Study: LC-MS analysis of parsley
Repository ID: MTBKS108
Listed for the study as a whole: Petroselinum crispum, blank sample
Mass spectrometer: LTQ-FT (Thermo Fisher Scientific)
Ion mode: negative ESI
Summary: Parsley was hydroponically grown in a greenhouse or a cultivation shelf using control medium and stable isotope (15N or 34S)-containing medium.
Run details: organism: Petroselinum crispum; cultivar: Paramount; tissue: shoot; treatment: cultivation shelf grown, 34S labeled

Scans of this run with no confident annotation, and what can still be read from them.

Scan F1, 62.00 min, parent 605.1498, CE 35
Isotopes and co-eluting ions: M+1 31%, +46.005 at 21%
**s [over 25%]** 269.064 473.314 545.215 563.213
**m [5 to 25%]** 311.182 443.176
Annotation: Tentative composition C28H29O15-. A better scan would help confirm this. Much of the strong signal is not assigned to this ion.

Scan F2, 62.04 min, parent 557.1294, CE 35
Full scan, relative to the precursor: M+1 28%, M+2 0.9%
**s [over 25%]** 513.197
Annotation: Tentative composition C27H25O13-. A better scan would help confirm this. Much of the strong signal is not assigned to this ion.

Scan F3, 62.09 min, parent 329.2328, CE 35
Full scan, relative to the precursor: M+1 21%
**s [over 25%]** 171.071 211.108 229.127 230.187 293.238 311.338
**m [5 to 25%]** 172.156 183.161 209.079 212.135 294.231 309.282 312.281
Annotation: Tentative composition C18H33O5-. A better scan would help confirm this. Much of the strong signal is not assigned to this ion.

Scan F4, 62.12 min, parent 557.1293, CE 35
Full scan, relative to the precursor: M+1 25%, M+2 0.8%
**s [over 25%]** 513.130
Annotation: Tentative composition C27H25O13-. A better scan would help confirm this. Much of the strong signal is not assigned to this ion.

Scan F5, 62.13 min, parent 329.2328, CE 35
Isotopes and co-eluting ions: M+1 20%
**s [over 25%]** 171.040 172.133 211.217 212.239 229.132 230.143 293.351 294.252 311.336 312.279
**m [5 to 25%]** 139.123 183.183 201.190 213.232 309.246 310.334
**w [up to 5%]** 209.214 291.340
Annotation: Tentative composition C18H33O5-. A better scan would help confirm this. Much of the strong signal is not assigned to this ion.

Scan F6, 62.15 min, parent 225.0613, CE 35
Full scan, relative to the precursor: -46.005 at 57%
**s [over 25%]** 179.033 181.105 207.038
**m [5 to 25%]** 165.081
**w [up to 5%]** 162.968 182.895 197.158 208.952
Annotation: Tentative composition C7H13O8-. A better scan would help confirm this. Much of the strong signal is not assigned to this ion.

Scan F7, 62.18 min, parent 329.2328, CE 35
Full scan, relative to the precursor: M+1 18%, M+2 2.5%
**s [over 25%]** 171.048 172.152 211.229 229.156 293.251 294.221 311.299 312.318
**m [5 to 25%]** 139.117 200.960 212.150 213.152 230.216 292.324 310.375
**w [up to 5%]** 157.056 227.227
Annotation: Tentative composition C18H33O5-. Much of the strong signal is not assigned to this ion.

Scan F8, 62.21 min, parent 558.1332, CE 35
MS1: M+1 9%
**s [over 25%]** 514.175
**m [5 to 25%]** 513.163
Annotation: Tentative composition C27H25O13-. The selected precursor is its M+1 isotope peak.

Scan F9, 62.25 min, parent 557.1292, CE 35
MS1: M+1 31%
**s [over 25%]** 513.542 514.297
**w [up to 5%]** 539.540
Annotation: Tentative composition C27H25O13-. A better scan would help confirm this. Much of the strong signal is not assigned to this ion.

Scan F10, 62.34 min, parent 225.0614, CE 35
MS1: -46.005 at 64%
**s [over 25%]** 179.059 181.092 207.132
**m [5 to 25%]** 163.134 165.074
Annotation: Tentative composition C7H13O8-. Much of the strong signal is not assigned to this ion.

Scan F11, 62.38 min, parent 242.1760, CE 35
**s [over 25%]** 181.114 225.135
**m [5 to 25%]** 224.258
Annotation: Tentative composition C13H24NO3-.

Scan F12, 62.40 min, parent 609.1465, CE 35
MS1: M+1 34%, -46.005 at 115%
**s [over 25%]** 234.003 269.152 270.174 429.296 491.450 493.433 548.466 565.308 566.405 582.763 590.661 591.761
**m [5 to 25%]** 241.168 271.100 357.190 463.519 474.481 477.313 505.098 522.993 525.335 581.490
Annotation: Tentative composition C27H29O16-. Much of the strong signal is not assigned to this ion.

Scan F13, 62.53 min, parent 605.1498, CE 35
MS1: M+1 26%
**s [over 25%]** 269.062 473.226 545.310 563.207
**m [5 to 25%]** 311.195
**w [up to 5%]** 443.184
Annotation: Ion formula C28H29O15-; adduct and structure open. A better scan would help confirm this. Much of the strong signal is not assigned to this ion.

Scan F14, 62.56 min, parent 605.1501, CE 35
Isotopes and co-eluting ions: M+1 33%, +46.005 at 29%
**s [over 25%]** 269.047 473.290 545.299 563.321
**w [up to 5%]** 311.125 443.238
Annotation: Ion formula C28H29O15-; adduct and structure open. A better scan would help confirm this. Much of the strong signal is not assigned to this ion.

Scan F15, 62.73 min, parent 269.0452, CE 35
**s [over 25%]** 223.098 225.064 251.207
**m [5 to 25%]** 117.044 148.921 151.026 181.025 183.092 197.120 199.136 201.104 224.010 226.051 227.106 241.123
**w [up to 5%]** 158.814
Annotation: Ion formula C15H9O5-; adduct and structure open. A better scan would help confirm this. Much of the strong signal is not assigned to this ion.

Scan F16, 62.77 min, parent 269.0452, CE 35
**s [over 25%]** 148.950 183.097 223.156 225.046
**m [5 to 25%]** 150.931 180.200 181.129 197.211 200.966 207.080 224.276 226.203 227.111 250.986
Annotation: Ion formula C15H9O5-; adduct and structure open. A better scan would help confirm this. Much of the strong signal is not assigned to this ion.

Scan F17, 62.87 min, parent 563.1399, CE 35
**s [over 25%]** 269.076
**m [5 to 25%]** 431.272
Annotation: Ion formula C26H27O14-; adduct and structure open. A better scan would help confirm this. Much of the strong signal is not assigned to this ion. The spectrum may be mixed.

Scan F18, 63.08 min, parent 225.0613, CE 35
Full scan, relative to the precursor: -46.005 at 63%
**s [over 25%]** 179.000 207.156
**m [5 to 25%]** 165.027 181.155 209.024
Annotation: Tentative composition C7H13O8-. A better scan would help confirm this. Much of the strong signal is not assigned to this ion.

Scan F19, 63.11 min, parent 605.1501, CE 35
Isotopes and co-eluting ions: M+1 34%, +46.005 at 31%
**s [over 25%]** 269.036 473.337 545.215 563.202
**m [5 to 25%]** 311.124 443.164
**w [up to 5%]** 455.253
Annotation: Tentative composition C28H29O15-. A better scan would help confirm this. Much of the strong signal is not assigned to this ion.

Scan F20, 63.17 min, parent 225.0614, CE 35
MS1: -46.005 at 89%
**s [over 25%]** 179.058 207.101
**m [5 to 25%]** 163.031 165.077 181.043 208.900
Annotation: Tentative composition C7H13O8-. Much of the strong signal is not assigned to this ion.

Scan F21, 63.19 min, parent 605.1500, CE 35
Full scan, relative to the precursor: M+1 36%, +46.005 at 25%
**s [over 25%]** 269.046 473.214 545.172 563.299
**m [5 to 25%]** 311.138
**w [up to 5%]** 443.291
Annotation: Ion formula C28H29O15-; adduct and structure open. A better scan would help confirm this.

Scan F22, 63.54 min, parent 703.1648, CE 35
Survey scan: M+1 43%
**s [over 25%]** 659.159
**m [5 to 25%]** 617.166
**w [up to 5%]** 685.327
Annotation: Ranked ion formulas (unconfirmed): C29H33F2N2O14S- 1.00. If right, neutral C29H34F2N2O14S, [M-H]-. If C29H33F2N2O14S-: main product ions: 659.159 C27H32FN2O14S-, 617.166 C25H33N2O14S-. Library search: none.
